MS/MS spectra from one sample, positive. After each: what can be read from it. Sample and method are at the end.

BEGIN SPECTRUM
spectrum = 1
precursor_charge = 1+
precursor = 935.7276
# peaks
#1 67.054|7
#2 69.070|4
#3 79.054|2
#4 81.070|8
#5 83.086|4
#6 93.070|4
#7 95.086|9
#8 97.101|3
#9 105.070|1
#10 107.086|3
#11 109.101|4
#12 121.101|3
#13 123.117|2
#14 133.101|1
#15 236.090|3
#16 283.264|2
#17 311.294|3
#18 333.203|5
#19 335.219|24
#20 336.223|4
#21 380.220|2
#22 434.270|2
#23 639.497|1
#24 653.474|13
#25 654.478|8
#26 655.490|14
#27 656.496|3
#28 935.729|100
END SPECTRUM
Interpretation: Best ion formula, uncertain: C57H100NaO8+. RT = 11.7 min.
Peaks: m/z 67.054 C5H7+; m/z 69.070 C5H9+; m/z 79.054 C6H7+; m/z 81.070 C6H9+; m/z 83.086 C6H11+; m/z 93.070 C7H9+; m/z 95.086 C7H11+; m/z 97.101 C7H13+; m/z 105.070 C8H9+; m/z 107.086 C8H11+; m/z 109.101 C8H13+; m/z 121.101 C9H13+; m/z 123.117 C9H15+; m/z 133.101 C10H13+; m/z 283.264 C18H35O2+; m/z 311.294 C20H39O2+; m/z 333.203 C18H30NaO4+; m/z 335.219 C18H32NaO4+; m/z 653.474 C39H66NaO6+; m/z 655.490 C39H68NaO6+; m/z 935.729 precursor

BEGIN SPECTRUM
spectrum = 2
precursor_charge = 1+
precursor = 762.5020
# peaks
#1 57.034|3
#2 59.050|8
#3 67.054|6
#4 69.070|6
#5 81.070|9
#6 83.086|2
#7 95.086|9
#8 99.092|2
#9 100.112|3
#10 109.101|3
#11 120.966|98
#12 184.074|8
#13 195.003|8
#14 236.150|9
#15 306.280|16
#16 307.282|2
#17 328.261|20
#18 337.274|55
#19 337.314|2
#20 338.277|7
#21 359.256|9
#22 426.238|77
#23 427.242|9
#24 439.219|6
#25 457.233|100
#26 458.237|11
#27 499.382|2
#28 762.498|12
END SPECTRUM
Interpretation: Tentatively LNAPE 18:2/N-18:2, CCCCCC=CCC=CCCCCCCCC(=O)NCCOP(=O)(O)OCC(O)COC(=O)CCCCCCCC=CCC=CCCCCC or a related isomer (C41H74NO8P, [M+Na]+). Confidence 0.70. RT = 11.5 min.
Ranked candidates for C41H74NO8P [M+Na]+: 0.35 LNAPE 18:2/N-18:2, CCCCCC=CCC=CCCCCCCCC(=O)NCCOP(=O)(O)OCC(O)COC(=O)CCCCCCCC=CCC=CCCCCC; 0.65 not listed
Peaks: m/z 59.050 C3H7O+; m/z 67.054 C5H7+; m/z 69.070 C5H9+; m/z 81.070 C6H9+; m/z 95.086 C7H11+; m/z 195.003 C3H9NaO6P+; m/z 236.150 C10H22NO5+; m/z 306.280 C20H36NO+; m/z 328.261 C20H35NNaO+; m/z 337.274 C21H37O3+; m/z 359.256 C21H36NaO3+; m/z 426.238 C20H38NNaO5P+; m/z 457.233 C21H39NaO7P+; m/z 762.498 precursor

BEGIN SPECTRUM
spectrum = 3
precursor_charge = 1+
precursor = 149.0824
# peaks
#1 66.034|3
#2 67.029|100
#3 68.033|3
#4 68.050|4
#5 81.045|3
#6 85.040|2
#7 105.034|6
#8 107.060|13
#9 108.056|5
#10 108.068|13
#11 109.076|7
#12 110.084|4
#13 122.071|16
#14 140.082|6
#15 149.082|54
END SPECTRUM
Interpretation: C7H9N4+; most likely C7H8N4 as [M+H]+. No structure assigned. Confidence 0.80. RT = 11.5 min.
Ranked candidates for C7H8N4 [M+H]+: 0.18 (4,6-Dimethylpyrimidin-2-yl)cyanamide, Cc1cc(C)nc(NC#N)n1; 0.10 (2,6-dimethylpyrimidin-4-yl)cyanamide, Cc1cc(NC#N)nc(C)n1; 0.06 5,7-dimethyl-[1,2,4]triazolo[1,5-a]pyrimidine, Cc1cc(C)n2ncnc2n1; 0.66 not listed
Peaks: m/z 67.029 C3H3N2+ (C4H6N2 lost); m/z 107.060 C6H7N2+ (CH2N2 lost); m/z 108.056 C5H6N3+ (C2H3N lost); m/z 108.068 C6H8N2+•; m/z 109.076 C6H9N2+ (CN2 lost); m/z 122.071 C6H8N3+ (HCN lost); m/z 149.082 precursor

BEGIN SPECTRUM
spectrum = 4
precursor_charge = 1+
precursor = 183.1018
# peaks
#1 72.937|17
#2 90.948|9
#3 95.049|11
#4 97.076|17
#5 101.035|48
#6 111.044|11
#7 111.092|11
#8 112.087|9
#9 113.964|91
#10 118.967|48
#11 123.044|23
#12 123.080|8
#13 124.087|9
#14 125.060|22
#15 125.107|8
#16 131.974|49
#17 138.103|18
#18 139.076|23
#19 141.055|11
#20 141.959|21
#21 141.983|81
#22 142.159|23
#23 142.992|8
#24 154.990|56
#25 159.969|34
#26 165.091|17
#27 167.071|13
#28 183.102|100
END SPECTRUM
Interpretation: C10H15O3+; most likely C10H14O3 as [M+H]+. No structure assigned. Some main peaks are unassigned, so the spectrum may be mixed. RT = 11.7 min

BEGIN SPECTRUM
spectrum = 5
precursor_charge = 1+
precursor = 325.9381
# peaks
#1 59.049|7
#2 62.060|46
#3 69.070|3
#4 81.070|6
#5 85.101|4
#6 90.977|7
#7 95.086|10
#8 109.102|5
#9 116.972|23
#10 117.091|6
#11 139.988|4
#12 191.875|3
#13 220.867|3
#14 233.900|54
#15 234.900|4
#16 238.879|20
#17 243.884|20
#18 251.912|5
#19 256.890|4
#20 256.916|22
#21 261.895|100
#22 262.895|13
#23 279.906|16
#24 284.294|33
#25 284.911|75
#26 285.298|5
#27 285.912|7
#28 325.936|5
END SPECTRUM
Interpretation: Reads as inorganic or metal-containing ion. Confidence 0.80. RT = 11.6 min

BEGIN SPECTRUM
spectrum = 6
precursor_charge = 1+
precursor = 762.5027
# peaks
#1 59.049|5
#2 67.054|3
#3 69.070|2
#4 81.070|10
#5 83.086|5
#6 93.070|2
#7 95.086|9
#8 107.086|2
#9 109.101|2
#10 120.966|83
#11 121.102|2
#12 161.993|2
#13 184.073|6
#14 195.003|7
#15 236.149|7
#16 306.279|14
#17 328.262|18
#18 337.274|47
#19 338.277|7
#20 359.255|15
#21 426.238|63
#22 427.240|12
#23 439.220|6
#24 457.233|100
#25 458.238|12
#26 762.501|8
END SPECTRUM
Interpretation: Likely LNAPE 18:2/N-18:2, CCCCCC=CCC=CCCCCCCCC(=O)NCCOP(=O)(O)OCC(O)COC(=O)CCCCCCCC=CCC=CCCCCC or a close isomer (C41H74NO8P, [M+Na]+). Confidence 0.70. RT = 11.7 min.
Ranked candidates for C41H74NO8P [M+Na]+: 0.35 LNAPE 18:2/N-18:2, CCCCCC=CCC=CCCCCCCCC(=O)NCCOP(=O)(O)OCC(O)COC(=O)CCCCCCCC=CCC=CCCCCC; 0.65 not listed
Peaks: m/z 59.049 C3H7O+; m/z 81.070 C6H9+; m/z 83.086 C6H11+; m/z 95.086 C7H11+; m/z 195.003 C3H9NaO6P+; m/z 236.149 C10H22NO5+; m/z 306.279 C20H36NO+; m/z 328.262 C20H35NNaO+; m/z 337.274 C21H37O3+; m/z 359.255 C21H36NaO3+; m/z 426.238 C20H38NNaO5P+; m/z 457.233 C21H39NaO7P+; m/z 762.501 precursor

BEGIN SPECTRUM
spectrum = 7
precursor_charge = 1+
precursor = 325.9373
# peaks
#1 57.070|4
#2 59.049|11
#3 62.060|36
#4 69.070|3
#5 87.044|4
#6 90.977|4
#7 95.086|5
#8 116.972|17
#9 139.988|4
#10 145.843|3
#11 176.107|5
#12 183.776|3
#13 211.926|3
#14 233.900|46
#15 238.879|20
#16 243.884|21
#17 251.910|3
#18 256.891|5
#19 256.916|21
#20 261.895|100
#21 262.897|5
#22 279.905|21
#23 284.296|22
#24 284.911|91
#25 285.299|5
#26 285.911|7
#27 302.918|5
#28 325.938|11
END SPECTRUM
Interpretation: Reads as inorganic or metal-containing ion. Confidence 0.80. RT = 11.4 min

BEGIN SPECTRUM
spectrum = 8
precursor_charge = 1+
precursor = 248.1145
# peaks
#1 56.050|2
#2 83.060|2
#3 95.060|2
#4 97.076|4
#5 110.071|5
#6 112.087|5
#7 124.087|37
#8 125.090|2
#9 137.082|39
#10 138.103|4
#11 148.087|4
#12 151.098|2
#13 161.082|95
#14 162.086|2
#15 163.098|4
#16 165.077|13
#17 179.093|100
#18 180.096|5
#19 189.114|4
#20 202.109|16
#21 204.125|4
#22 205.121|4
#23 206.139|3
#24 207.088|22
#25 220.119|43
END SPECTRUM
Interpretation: Losses from the precursor: CO to 220.119, CH2O2 to 202.109. Tentative formulas, best first: C11H14N5O2+, score 0.89. Top candidate: [M+H]+ of C11H13N5O2. If C11H14N5O2+: fragments: 220.119 C10H14N5O+, 207.088 C9H11N4O2+, 204.125 C10H14N5+, 202.109 C10H12N5+, 189.114 C10H13N4+, 179.093 C8H11N4O+, 165.077 C7H9N4O+, 161.082 C8H9N4+, 137.082 C6H9N4+, 124.087 C6H10N3+, 112.087 C5H10N3+, 110.071 C5H8N3+, 97.076 C5H9N2+. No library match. RT = 11.6 min

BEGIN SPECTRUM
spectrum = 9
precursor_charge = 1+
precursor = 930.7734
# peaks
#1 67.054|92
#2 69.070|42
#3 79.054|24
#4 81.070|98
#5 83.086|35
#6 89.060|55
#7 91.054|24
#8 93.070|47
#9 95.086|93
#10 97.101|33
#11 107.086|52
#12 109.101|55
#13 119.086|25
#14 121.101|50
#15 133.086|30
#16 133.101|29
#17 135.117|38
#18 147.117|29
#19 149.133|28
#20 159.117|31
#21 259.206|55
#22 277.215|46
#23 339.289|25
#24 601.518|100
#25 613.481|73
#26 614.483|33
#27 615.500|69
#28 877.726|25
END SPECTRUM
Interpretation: C57H104NO8+; most likely C57H100O8 as [M+NH4]+. No structure assigned. Confidence 0.86. RT = 11.5 min.
Peaks: m/z 67.054 C5H7+; m/z 69.070 C5H9+; m/z 79.054 C6H7+; m/z 81.070 C6H9+; m/z 83.086 C6H11+; m/z 91.054 C7H7+; m/z 93.070 C7H9+; m/z 95.086 C7H11+; m/z 97.101 C7H13+; m/z 107.086 C8H11+; m/z 109.101 C8H13+; m/z 119.086 C9H11+; m/z 121.101 C9H13+; m/z 133.101 C10H13+; m/z 135.117 C10H15+; m/z 147.117 C11H15+; m/z 149.133 C11H17+; m/z 159.117 C12H15+; m/z 259.206 C18H27O+; m/z 339.289 C21H39O3+; m/z 601.518 C39H69O4+; m/z 613.481 C39H65O5+; m/z 615.500 C39H67O5+; m/z 877.726 C57H97O6+ (2 H2O + NH3 lost)

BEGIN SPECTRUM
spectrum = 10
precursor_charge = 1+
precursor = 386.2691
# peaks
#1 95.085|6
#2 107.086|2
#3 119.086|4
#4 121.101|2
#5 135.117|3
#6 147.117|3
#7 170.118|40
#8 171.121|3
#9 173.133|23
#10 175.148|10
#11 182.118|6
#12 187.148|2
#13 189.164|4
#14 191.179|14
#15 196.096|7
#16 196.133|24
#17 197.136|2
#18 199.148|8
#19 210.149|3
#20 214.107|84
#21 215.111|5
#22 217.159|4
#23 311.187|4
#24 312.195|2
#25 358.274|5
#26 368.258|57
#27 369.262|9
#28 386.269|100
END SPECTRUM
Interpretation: C24H36NO3+; most likely C24H35NO3 as [M+H]+. No structure assigned. Confidence 0.92. RT = 11.6 min.
Peaks: m/z 95.085 C7H11+; m/z 119.086 C9H11+; m/z 170.118 C9H16NO2+; m/z 173.133 C13H17+; m/z 175.148 C13H19+; m/z 182.118 C10H16NO2+; m/z 189.164 C14H21+; m/z 191.179 C14H23+; m/z 196.096 C10H14NO3+; m/z 196.133 C11H18NO2+; m/z 199.148 C15H19+; m/z 217.159 C15H21O+; m/z 358.274 C23H36NO2+ (CO lost); m/z 368.258 C24H34NO2+ (H2O lost); m/z 386.269 precursor

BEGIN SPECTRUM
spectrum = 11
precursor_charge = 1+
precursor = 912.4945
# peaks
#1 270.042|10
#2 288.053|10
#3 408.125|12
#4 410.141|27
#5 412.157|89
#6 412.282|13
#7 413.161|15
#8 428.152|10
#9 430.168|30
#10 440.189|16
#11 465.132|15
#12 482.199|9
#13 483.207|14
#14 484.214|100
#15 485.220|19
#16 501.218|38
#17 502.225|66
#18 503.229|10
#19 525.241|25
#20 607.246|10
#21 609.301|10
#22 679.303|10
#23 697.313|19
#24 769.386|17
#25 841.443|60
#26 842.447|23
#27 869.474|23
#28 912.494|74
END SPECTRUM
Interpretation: No formula scored well. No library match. RT = 11.6 min

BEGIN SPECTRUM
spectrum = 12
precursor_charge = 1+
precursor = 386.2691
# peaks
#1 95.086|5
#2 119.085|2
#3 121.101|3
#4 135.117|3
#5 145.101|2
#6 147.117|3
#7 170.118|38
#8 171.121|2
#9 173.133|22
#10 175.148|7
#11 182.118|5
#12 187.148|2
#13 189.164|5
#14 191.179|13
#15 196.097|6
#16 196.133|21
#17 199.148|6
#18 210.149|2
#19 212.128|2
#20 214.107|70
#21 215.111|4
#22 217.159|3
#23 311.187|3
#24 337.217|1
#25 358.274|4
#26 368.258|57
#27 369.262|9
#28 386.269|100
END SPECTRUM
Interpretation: C24H36NO3+; most likely C24H35NO3 as [M+H]+. No structure assigned. Confidence 0.92. RT = 11.4 min.
Peaks: m/z 95.086 C7H11+; m/z 121.101 C9H13+; m/z 170.118 C9H16NO2+; m/z 173.133 C13H17+; m/z 175.148 C13H19+; m/z 182.118 C10H16NO2+; m/z 189.164 C14H21+; m/z 191.179 C14H23+; m/z 196.097 C10H14NO3+; m/z 196.133 C11H18NO2+; m/z 199.148 C15H19+; m/z 217.159 C15H21O+; m/z 358.274 C23H36NO2+ (CO lost); m/z 368.258 C24H34NO2+ (H2O lost); m/z 386.269 precursor

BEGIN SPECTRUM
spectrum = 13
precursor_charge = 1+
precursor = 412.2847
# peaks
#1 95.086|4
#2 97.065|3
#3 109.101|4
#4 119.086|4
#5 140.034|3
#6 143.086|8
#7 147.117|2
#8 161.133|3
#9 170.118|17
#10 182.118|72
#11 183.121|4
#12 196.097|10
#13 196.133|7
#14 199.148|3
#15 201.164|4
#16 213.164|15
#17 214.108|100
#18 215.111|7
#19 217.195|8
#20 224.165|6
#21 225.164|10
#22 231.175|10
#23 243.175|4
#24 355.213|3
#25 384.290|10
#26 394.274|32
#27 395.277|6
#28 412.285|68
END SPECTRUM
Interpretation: Ion formula C26H38NO3+; adduct and structure open. Likely class: Prenol lipids. Confidence 0.99. RT = 11.4 min.
Peaks: m/z 143.086 C11H11+; m/z 170.118 C9H16NO2+; m/z 182.118 C10H16NO2+; m/z 196.097 C10H14NO3+; m/z 196.133 C11H18NO2+; m/z 201.164 C15H21+; m/z 213.164 C16H21+; m/z 217.195 C16H25+; m/z 224.165 C13H22NO2+; m/z 225.164 C17H21+; m/z 231.175 C16H23O+; m/z 384.290 C25H38NO2+ (CO lost); m/z 394.274 C26H36NO2+ (H2O lost); m/z 412.285 precursor

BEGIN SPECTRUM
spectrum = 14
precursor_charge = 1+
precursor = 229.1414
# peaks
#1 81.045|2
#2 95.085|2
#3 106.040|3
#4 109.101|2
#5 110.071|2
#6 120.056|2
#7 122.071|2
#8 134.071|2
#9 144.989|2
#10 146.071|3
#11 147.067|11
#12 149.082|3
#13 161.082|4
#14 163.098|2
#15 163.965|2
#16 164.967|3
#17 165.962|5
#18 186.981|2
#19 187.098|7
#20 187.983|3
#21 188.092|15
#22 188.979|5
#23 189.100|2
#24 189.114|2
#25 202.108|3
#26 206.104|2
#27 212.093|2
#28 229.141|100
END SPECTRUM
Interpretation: Best ion formula, uncertain: C10H22NaO4+. This ion alone may not settle the call. RT = 11.4 min

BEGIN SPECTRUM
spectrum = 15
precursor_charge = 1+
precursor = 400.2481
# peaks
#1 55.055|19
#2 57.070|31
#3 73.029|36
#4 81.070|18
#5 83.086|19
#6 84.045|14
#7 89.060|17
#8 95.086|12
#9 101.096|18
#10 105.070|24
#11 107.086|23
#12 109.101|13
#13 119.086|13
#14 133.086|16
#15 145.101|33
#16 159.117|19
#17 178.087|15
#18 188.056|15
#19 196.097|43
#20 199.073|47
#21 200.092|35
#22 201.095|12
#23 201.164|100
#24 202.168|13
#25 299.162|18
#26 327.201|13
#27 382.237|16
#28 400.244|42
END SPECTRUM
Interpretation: C24H34NO4+; most likely C24H33NO4 as [M+H]+. No structure assigned. Confidence 0.83. RT = 11.5 min.
Ranked candidates for C24H33NO4 [M+H]+: 0.30 CC=CC=CC1C=CC2CC(C)CCC2C1(C)C(=O)C1C(=O)NC(C(C)O)C1=O; 0.20 CC=CC=CC1C=CC2CC(C)CCC2C1(C)C(O)=C1C(=O)C(CO)N(C)C1=O; 0.50 not listed
Peaks: m/z 55.055 C4H7+; m/z 57.070 C4H9+; m/z 73.029 C3H5O2+; m/z 81.070 C6H9+; m/z 83.086 C6H11+; m/z 84.045 C4H6NO+; m/z 95.086 C7H11+; m/z 101.096 C6H13O+; m/z 105.070 C8H9+; m/z 107.086 C8H11+; m/z 109.101 C8H13+; m/z 119.086 C9H11+; m/z 145.101 C11H13+; m/z 159.117 C12H15+; m/z 178.087 C10H12NO2+; m/z 196.097 C10H14NO3+; m/z 200.092 C9H14NO4+; m/z 201.164 C15H21+; m/z 382.237 C24H32NO3+ (H2O lost); m/z 400.244 precursor

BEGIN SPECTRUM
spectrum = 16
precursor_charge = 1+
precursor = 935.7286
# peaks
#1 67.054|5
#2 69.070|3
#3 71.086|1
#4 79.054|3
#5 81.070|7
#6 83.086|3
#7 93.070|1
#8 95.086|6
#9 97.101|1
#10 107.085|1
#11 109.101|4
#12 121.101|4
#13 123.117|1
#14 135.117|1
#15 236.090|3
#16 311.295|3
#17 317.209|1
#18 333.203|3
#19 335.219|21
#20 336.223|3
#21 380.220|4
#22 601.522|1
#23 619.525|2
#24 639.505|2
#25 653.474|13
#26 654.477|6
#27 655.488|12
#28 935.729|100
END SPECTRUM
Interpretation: Best ion formula, uncertain: C57H100NaO8+. RT = 11.5 min.
Peaks: m/z 67.054 C5H7+; m/z 69.070 C5H9+; m/z 71.086 C5H11+; m/z 79.054 C6H7+; m/z 81.070 C6H9+; m/z 83.086 C6H11+; m/z 93.070 C7H9+; m/z 95.086 C7H11+; m/z 97.101 C7H13+; m/z 107.085 C8H11+; m/z 109.101 C8H13+; m/z 121.101 C9H13+; m/z 123.117 C9H15+; m/z 135.117 C10H15+; m/z 311.295 C20H39O2+; m/z 317.209 C18H30NaO3+; m/z 333.203 C18H30NaO4+; m/z 335.219 C18H32NaO4+; m/z 380.220 C21H32O6+•; m/z 653.474 C39H66NaO6+; m/z 935.729 precursor

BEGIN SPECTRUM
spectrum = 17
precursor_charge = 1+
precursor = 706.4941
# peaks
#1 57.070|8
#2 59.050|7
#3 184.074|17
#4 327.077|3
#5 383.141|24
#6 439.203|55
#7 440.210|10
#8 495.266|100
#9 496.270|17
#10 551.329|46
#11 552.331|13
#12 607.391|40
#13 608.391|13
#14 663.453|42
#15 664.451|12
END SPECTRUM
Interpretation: Fragments with one fitting formula: 59.050 C3H7O+, 57.070 C4H9+. No formula scored well. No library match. RT = 11.4 min

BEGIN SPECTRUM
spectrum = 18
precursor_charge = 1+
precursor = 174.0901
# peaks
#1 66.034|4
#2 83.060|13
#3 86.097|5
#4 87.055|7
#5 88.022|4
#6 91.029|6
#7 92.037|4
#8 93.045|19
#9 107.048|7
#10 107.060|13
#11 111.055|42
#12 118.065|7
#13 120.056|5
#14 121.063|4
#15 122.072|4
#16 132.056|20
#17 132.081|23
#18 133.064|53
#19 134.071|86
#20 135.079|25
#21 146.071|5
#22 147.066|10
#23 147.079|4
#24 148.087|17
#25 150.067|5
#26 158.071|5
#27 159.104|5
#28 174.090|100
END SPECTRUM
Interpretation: Fragments with one fitting formula: 158.071 C9H8N3+, 147.066 C7H7N4+, 146.071 C8H8N3+, 134.071 C7H8N3+, 132.081 C9H10N+, 132.056 C7H6N3+, 120.056 C6H6N3+, 118.065 C8H8N+, 107.060 C6H7N2+, 86.097 C5H12N+. No formula scored well. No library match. RT = 11.6 min

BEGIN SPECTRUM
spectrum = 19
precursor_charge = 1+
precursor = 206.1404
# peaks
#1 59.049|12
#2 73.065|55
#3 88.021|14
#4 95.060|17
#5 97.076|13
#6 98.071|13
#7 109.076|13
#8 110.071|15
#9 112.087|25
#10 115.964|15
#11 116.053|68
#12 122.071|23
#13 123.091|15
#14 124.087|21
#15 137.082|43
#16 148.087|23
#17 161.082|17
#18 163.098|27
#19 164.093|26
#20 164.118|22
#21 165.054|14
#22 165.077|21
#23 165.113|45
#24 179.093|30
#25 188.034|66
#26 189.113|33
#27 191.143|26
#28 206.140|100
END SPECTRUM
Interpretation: Best ion formula, uncertain: C10H16N5+. This ion alone may not settle the call. Confidence 0.80. RT = 11.5 min.
Peaks: m/z 95.060 C5H7N2+; m/z 97.076 C5H9N2+; m/z 98.071 C4H8N3+; m/z 109.076 C6H9N2+ (C4H7N3 lost); m/z 110.071 C5H8N3+ (C5H8N2 lost); m/z 112.087 C5H10N3+ (C5H6N2 lost); m/z 122.071 C6H8N3+ (C4H8N2 lost); m/z 123.091 C7H11N2+ (C3H5N3 lost); m/z 124.087 C6H10N3+ (C4H6N2 lost); m/z 137.082 C6H9N4+ (C4H7N lost); m/z 148.087 C8H10N3+ (C2H6N2 lost); m/z 161.082 C8H9N4+ (C2H7N lost); m/z 163.098 C8H11N4+ (C2H5N lost); m/z 164.093 C7H10N5+ (C3H6 lost); m/z 164.118 C9H14N3+ (CH2N2 lost); m/z 165.113 C8H13N4+ (C2H3N lost); m/z 189.113 C10H13N4+ (NH3 lost); m/z 206.140 precursor

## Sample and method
Mass spectrometer: Q Exactive
Preparation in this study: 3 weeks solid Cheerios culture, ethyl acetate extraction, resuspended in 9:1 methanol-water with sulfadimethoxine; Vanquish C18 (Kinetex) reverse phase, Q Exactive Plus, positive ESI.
Material: altertoxin II
Method: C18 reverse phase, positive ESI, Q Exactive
Extract: ethyl acetate
Run type: standard
Project: Chemical and Genetic Fungal Diversity
Accession: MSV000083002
